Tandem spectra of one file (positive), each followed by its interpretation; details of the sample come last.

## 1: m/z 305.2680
55.0546 / 151 = C4H7+
67.0546 / 259 = C5H7+
69.0701 / 169 = C5H9+
71.0857 / 190 = C5H11+
79.0543 / 175 = C6H7+
81.0699 / 261 = C6H9+
85.0647 / 144 = C5H9O+
91.0543 / 285 = C7H7+
93.0698 / 999 = C7H9+
95.0853 / 248 = C7H11+
105.0700 / 152 = C8H9+
107.0854 / 593 = C8H11+
109.1010 / 277 = C8H13+
119.0859 / 127 = C9H11+
121.1012 / 664 = C9H13+
131.0853 / 161
135.1168 / 284 = C10H15+
139.8452 / 127
141.9173 / 139
143.1553 / 155
145.1006 / 160
147.1161 / 227 = C11H15+
149.0974 / 176
241.1111 / 557
259.1194 / 174
287.1648 / 175
Tentative composition C17H37O4+. The call may need more than this one scan. Confidence 0.64. RT 6.8 min.
Chance of each structure for C17H36O4 [M+H]+: 2-[2-(2-undecoxyethoxy)ethoxy]ethanol, CCCCCCCCCCCOCCOCCOCCO: 0.34 | something else: 0.66

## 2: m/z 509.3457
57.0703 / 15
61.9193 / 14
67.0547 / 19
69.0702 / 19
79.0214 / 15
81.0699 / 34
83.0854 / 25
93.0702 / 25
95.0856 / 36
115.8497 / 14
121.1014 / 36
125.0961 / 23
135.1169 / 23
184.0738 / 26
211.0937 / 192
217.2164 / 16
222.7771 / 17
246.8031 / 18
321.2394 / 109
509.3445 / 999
By mass alone: 135.1169 C10H15+, 125.0961 C8H13O+, 121.1014 C9H13+, 95.0856 C7H11+, 93.0702 C7H9+, 83.0854 C6H11+, 81.0699 C6H9+, 69.0702 C5H9+, 67.0547 C5H7+, 57.0703 C4H9+. RT 6.8 min.

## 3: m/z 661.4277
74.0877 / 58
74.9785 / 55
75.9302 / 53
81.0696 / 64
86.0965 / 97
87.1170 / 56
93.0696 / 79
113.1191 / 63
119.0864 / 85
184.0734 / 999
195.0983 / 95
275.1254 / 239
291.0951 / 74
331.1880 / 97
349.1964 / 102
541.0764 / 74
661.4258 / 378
By mass alone: 93.0696 C7H9+, 87.1170 C6H15+, 86.0965 C5H12N+, 81.0696 C6H9+. RT 6.8 min.

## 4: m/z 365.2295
55.0547 / 87 = C4H7+
67.0545 / 263 = C5H7+
69.0701 / 108 = C5H9+
81.0700 / 338 = C6H9+
83.0857 / 62 = C6H11+
93.0697 / 106 = C7H9+
95.0857 / 414 = C7H11+
105.0694 / 67 = C8H9+
107.0853 / 73 = C8H11+
109.1011 / 208 = C8H13+
111.0803 / 54 = C7H11O+
119.0853 / 87 = C9H11+
131.0853 / 77 = C10H11+
135.1167 / 65 = C10H15+
149.1323 / 49 = C11H17+
185.0417 / 272 = C6H10NaO5+
203.0521 / 640
307.2622 / 517
365.2282 / 999 = C19H34NaO5+ precursor
Tentative composition C19H34NaO5+. This ion alone may not settle the call. Confidence 0.75. RT 6.9 min.

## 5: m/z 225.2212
55.0547 / 74 = C4H7+
57.0703 / 163 = C4H9+
67.0545 / 153 = C5H7+
69.0702 / 73 = C5H9+
71.0493 / 306 = C4H7O+
71.0859 / 65 = C5H11+
81.0700 / 243 = C6H9+
83.0857 / 68 = C6H11+
91.0542 / 52
95.0498 / 33
95.0855 / 380 = C7H11+
97.1012 / 31
101.9495 / 35
105.0698 / 35
109.1010 / 148 = C8H13+
123.1169 / 44 = C9H15+
133.0650 / 42
147.1161 / 31
148.0801 / 33
161.0597 / 183
165.0550 / 65
168.0377 / 56
169.0378 / 48
179.0705 / 59
189.0546 / 68
207.0650 / 999
208.0677 / 72
225.2211 / 632 = C15H29O+ precursor
Composition C15H29O+; not identified further. Confidence 0.93. RT 7.0 min.

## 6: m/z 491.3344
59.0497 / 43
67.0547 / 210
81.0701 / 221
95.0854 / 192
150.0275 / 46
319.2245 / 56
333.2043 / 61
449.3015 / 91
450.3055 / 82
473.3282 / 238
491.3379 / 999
By mass alone: 95.0854 C7H11+, 81.0701 C6H9+, 67.0547 C5H7+, 59.0497 C3H7O+. RT 7.0 min.

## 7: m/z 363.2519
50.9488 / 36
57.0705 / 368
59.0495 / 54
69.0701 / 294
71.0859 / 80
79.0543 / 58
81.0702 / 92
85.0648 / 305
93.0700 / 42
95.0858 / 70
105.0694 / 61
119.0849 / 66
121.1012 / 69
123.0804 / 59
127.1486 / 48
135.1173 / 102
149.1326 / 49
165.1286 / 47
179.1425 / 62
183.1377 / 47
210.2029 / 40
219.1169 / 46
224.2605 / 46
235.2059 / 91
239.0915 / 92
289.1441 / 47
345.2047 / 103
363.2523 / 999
Formula candidates: C22H35O4+ (90% of fragment height). If C22H35O4+: peaks explained: 235.2059 C16H27O+, 183.1377 C11H19O2+, 179.1425 C12H19O+, 149.1326 C11H17+, 135.1173 C10H15+, 127.1486 C9H19+, 123.0804 C8H11O+, 121.1012 C9H13+, 119.0849 C9H11+, 105.0694 C8H9+, 95.0858 C7H11+, 93.0700 C7H9+, 85.0648 C5H9O+, 81.0702 C6H9+, 79.0543 C6H7+, 71.0859 C5H11+, 69.0701 C5H9+, 59.0495 C3H7O+, 57.0705 C4H9+. RT 7.0 min.

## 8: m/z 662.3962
69.9688 / 70
95.0857 / 66 = C7H11+
184.0725 / 123
195.0989 / 180 = C9H16NaO3+
281.1353 / 130
308.0023 / 79 = C10H7NNaO9+
333.2036 / 71 = C18H30NaO4+
343.2224 / 999 = C17H31N2O5+
543.0496 / 84
Likely Enniatin B, CC(C)C1OC(=O)C(C(C)C)N(C)C(=O)C(C(C)C)OC(=O)C(C(C)C)N(C)C(=O)C(C(C)C)OC(=O)C(C(C)C)N(C)C1=O (C33H57N3O9, [M+Na]+). This ion alone may not settle the call. Confidence 0.76. RT 7.2 min.

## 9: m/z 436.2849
67.0547 / 60 = C5H7+
74.9538 / 58
81.0700 / 112 = C6H9+
84.9600 / 74
91.0539 / 56 = C7H7+
93.0701 / 75 = C7H9+
95.0854 / 214 = C7H11+
105.0701 / 393 = C8H9+
107.0851 / 64 = C8H11+
109.1012 / 82 = C8H13+
121.1017 / 105 = C9H13+
147.1167 / 105 = C11H15+
149.0956 / 70 = C10H13O+
173.1696 / 52
312.1587 / 999 = C19H22NO3+
380.2233 / 69 = C24H30NO3+ (loss of C4H8)
C28H38NO3+; most likely C28H37NO3 as [M+H]+. No structure assigned. Confidence 0.90. RT 7.3 min.

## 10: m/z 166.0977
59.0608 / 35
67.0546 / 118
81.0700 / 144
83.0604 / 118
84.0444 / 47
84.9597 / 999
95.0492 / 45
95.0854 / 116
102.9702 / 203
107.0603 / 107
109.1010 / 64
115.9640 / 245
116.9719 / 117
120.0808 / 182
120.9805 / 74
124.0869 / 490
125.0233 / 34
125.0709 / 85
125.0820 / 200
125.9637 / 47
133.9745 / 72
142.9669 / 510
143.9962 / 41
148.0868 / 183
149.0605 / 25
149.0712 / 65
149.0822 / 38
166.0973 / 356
Tentative composition C8H12N3O+. Some main peaks are unassigned, so the spectrum may be mixed. RT 7.4 min.

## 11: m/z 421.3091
57.0703 / 41 = C4H9+
67.0546 / 87 = C5H7+
69.0702 / 82 = C5H9+
71.0859 / 94 = C5H11+
81.0700 / 234 = C6H9+
93.0701 / 105 = C7H9+
95.0852 / 177 = C7H11+
97.1013 / 48 = C7H13+
105.0701 / 44 = C8H9+
107.0855 / 170 = C8H11+
109.1011 / 151 = C8H13+
119.0856 / 109 = C9H11+
121.1013 / 112 = C9H13+
133.1016 / 92 = C10H13+
135.1170 / 107 = C10H15+
145.1016 / 100 = C11H13+
147.1173 / 140 = C11H15+
149.1328 / 46 = C11H17+
159.1173 / 88 = C12H15+
161.1328 / 98 = C12H17+
163.1486 / 39
165.0909 / 999 = C10H13O2+
173.1333 / 48 = C13H17+
187.1481 / 49 = C14H19+
201.1641 / 197 = C15H21+
205.1222 / 197 = C13H17O2+
243.2105 / 43 = C18H27+
421.3028 / 195
Tentative composition C29H41O2+. Confidence 0.76. RT 7.5 min.
Chance of each structure: CC(C)=CCCC(C)=CC=CC(C)=CC=CC1(C)CCc2c(C)c(O)c(C)c(C)c2O1 as [M+H]+: 0.19 | COc1cc(C)c(OC)c(CC=C(C)CC(O)C=C(C)CCC=C(C)C(O)CC=C(C)C)c1 as [M+H-2H2O]+ (in silico): 0.05 | CC(=CCCC(C)=CCCC1(C)CCc2c(C)c(O)c(C)c(C)c2O1)CCC=C(CO)CO as [M+H-2H2O]+: 0.03 | something else: 0.73

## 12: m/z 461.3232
78.9548 / 51
107.0862 / 60 = C8H11+
308.3265 / 68
317.2097 / 91 = C18H30NaO3+
333.2043 / 79 = C18H30NaO4+
443.3148 / 297 = C26H44NaO4+ (loss of H2O)
461.3252 / 999 = C26H46NaO5+ precursor
Tentative composition C26H46NaO5+. Confidence 0.61. RT 7.5 min.

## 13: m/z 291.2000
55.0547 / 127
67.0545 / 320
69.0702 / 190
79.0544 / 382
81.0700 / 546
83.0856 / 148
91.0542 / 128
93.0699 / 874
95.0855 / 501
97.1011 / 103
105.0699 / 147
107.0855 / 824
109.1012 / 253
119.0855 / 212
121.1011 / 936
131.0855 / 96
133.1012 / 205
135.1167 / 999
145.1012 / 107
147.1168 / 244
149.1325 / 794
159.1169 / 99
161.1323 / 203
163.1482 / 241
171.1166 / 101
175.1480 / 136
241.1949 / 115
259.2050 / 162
By mass alone: 97.1011 C7H13+, 91.0542 C7H7+, 83.0856 C6H11+, 81.0700 C6H9+, 79.0544 C6H7+, 69.0702 C5H9+, 67.0545 C5H7+, 55.0547 C4H7+. RT 7.5 min.

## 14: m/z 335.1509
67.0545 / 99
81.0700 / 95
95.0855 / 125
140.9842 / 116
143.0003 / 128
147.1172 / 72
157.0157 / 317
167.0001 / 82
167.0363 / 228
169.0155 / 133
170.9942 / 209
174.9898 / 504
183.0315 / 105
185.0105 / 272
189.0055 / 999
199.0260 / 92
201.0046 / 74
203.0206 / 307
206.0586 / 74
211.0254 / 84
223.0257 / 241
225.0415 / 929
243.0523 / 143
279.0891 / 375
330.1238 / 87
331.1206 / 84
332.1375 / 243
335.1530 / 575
Neutral losses: C4H8 to 279.0891. By mass alone: 147.1172 C11H15+, 95.0855 C7H11+, 81.0700 C6H9+, 67.0545 C5H7+. RT 7.5 min.

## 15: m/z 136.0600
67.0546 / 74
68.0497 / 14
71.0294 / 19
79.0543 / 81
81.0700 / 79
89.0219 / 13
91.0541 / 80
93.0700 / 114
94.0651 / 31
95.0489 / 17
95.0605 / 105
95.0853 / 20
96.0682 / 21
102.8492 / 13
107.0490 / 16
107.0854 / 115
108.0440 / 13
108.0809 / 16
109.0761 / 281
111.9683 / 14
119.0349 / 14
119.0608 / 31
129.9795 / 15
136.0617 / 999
By mass alone: 119.0349 C5H3N4+, 67.0546 C5H7+. RT 7.6 min.

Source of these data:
Source given for the study: C57BL/6N
Acquired on: Q Exactive
Study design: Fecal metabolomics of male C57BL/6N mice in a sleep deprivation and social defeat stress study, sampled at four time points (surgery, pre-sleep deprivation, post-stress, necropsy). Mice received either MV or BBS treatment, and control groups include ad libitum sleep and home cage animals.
Time: surgery
Latitude and longitude as deposited: 42.06 N, 87.67 W
Extract: methanol-water (1:1)
Method: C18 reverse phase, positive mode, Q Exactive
Material: control food
Project: ONR Primary - Stool
MassIVE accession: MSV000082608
